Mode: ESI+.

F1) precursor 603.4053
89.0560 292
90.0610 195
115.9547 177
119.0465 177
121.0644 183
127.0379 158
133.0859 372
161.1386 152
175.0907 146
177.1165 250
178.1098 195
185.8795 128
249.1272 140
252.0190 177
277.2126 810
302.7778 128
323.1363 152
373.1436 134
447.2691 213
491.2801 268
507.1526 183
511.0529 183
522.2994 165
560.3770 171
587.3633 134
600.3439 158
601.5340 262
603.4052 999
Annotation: Ion formula probably C32H59O10+. This scan alone may not settle the call. Much of the strong signal is not assigned to this ion. Eluted at 12.7 min.

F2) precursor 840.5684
88.9831 16
89.0600 80 C4H9O2+
118.0931 16
121.0952 19
131.0657 29
133.0857 86 C6H13O3+
147.0813 40 C10H11O+
150.0624 39
175.0931 24
177.1121 69 C8H17O4+
191.1089 23
209.1142 20
233.1894 167 C16H25O+
277.2162 80 C18H29O2+
303.1445 22 C14H23O7+
523.2701 23 C24H43O12+
631.3666 23
667.7471 20
669.4172 298
670.3778 23
670.4227 100
757.4824 35
758.4950 20 C40H72NO12+
823.5359 108 C42H79O15+
824.5462 26
826.5774 20
838.5568 21
840.5671 999 C42H82NO15+ precursor
Annotation: Ion C42H82NO15+, likely [M+NH4]+ of C42H78O15; structure open. This scan alone may not settle the call. Estimated probability 0.87. Eluted at 12.7 min.
Possible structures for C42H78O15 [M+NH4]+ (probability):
- Triton X-100.14, CC(C)(C)CC(C)(C)c1ccc(OCCOCCOCCOCCOCCOCCOCCOCCOCCOCCOCCOCCOCCOCCO)cc1: 0.30
- CCCCCCCCc1ccc(OCCOCCOCCOCCOCCOCCOCCOCCOCCOCCOCCOCCOCCOCCO)cc1: 0.09
- not listed: 0.61

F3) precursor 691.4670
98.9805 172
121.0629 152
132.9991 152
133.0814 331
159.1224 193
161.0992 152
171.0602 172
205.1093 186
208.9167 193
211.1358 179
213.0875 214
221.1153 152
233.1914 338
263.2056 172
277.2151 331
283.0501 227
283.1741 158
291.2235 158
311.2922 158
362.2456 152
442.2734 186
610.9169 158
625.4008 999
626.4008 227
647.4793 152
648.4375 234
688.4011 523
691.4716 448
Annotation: Ion formula probably C36H67O12+. This scan alone may not settle the call. Eluted at 12.8 min.

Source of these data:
Source: Citrus sinensis
Acquired on: maXis 4G
This injection: material: leaf; extract: ethanol (100%)
Project: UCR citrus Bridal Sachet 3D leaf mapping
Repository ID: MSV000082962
